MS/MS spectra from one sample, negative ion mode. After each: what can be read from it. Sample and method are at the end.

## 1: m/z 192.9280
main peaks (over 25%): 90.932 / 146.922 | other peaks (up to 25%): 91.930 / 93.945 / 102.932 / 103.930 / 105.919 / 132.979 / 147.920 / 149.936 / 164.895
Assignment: Reads as inorganic or metal-containing ion. Confidence 0.80. Observed at 941 s. Collision energy 21.5.

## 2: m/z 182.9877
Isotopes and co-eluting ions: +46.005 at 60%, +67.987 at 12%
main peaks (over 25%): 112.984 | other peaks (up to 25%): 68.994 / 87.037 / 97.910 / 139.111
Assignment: Reads as inorganic or metal-containing ion. This scan alone may not settle the call. Confidence 0.78. Observed at 941 s. Collision energy 21.5.

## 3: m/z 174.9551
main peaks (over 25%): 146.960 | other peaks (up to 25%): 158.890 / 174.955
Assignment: Reads as inorganic or metal-containing ion. This scan alone may not settle the call. Confidence 0.78. Observed at 942 s. Collision energy 21.5.

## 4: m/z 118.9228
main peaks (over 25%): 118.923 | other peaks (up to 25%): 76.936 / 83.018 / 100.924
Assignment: Reads as inorganic or metal-containing ion. This scan alone may not settle the call. Confidence 0.78. The spectrum may be mixed. Observed at 942 s. Collision energy 21.5.

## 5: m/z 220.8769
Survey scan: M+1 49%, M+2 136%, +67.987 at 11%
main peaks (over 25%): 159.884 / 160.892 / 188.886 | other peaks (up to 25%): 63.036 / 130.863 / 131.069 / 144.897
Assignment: Reads as inorganic or metal-containing ion. Confidence 0.80. Observed at 942 s. Collision energy 21.5.

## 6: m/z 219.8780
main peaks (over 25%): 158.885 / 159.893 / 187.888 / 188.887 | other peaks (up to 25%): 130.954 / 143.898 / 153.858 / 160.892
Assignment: Reads as inorganic or metal-containing ion. Confidence 0.80. Observed at 942 s. Collision energy 21.5.

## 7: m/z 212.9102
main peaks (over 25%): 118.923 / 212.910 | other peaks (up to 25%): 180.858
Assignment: Reads as inorganic or metal-containing ion. Confidence 0.80. Observed at 943 s. Collision energy 21.5.

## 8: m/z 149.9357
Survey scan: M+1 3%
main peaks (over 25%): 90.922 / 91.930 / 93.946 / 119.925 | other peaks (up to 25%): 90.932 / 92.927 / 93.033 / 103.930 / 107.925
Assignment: Reads as inorganic or metal-containing ion. Confidence 0.80. Observed at 944 s. Collision energy 21.5.

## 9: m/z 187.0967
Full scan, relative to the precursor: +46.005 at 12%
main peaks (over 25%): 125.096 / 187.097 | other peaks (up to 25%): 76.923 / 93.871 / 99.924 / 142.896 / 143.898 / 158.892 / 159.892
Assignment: Reads as inorganic or metal-containing ion. This scan alone may not settle the call. Confidence 0.78. Observed at 944 s. Collision energy 21.5.

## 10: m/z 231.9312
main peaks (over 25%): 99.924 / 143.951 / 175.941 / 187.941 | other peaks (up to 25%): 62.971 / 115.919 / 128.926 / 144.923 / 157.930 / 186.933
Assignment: Reads as inorganic or metal-containing ion. Confidence 0.80. Observed at 945 s. Collision energy 21.5.

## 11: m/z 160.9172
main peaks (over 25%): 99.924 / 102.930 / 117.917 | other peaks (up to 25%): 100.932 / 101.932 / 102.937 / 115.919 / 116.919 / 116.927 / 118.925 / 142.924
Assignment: Reads as inorganic or metal-containing ion. Confidence 0.80. The spectrum may be mixed. Observed at 946 s. Collision energy 21.5.

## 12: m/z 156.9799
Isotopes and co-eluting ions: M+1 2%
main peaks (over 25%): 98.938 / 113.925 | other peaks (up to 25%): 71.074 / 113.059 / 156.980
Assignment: Reads as inorganic or metal-containing ion. Confidence 0.80. Observed at 946 s. Collision energy 21.5.

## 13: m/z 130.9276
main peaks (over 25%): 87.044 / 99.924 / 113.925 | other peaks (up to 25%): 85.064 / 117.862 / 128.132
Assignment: Reads as inorganic or metal-containing ion. Confidence 0.80. The spectrum may be mixed. Observed at 946 s. Collision energy 21.5.

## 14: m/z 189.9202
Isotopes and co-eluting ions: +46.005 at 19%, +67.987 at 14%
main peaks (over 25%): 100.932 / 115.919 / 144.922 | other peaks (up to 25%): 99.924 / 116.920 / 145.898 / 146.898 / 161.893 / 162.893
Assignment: Reads as inorganic or metal-containing ion. Confidence 0.80. Observed at 946 s. Collision energy 21.5.

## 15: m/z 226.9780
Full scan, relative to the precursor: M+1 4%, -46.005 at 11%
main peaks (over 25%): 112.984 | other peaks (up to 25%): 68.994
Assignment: Reads as inorganic or metal-containing ion. This scan alone may not settle the call. Confidence 0.78. Observed at 947 s. Collision energy 21.5.

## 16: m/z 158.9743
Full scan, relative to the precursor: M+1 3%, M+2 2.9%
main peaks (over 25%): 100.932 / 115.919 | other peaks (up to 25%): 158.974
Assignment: Reads as inorganic or metal-containing ion. Confidence 0.80. Observed at 947 s. Collision energy 21.5.

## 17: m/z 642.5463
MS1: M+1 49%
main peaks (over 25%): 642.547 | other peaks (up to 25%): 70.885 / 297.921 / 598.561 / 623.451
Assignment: Reads as inorganic or metal-containing ion. Confidence 0.65. Observed at 947 s. Collision energy 21.5.

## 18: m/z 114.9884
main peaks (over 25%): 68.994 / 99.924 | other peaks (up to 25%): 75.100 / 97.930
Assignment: Reads as inorganic or metal-containing ion. This scan alone may not settle the call. Confidence 0.78. The spectrum may be mixed. Observed at 947 s. Collision energy 21.5.

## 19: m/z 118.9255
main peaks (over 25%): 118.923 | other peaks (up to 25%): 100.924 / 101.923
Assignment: Reads as inorganic or metal-containing ion. This scan alone may not settle the call. Confidence 0.78. The spectrum may be mixed. Observed at 948 s. Collision energy 21.5.

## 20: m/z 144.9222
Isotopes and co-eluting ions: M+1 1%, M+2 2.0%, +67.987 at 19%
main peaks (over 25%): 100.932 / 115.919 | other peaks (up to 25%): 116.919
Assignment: Reads as inorganic or metal-containing ion. Confidence 0.80. Observed at 948 s. Collision energy 21.5.

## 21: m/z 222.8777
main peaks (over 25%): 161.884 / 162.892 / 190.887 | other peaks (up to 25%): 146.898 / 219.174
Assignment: Reads as inorganic or metal-containing ion. Confidence 0.80. Observed at 948 s. Collision energy 21.5.

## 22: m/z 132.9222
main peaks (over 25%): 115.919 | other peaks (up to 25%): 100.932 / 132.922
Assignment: Reads as inorganic or metal-containing ion. This scan alone may not settle the call. Confidence 0.78. Observed at 949 s. Collision energy 21.5.

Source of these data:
Species: Solanum lycopersicum
Instrument: Thermo Q Exactive Plus Orbitrap
Study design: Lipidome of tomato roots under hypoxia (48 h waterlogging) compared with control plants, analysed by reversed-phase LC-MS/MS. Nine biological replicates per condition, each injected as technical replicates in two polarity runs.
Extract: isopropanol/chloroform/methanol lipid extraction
Treatment: hypoxia (48 h waterlogging)
Strain: Moneymaker
Method: C30 reversed phase, negative mode
Material: roots
Data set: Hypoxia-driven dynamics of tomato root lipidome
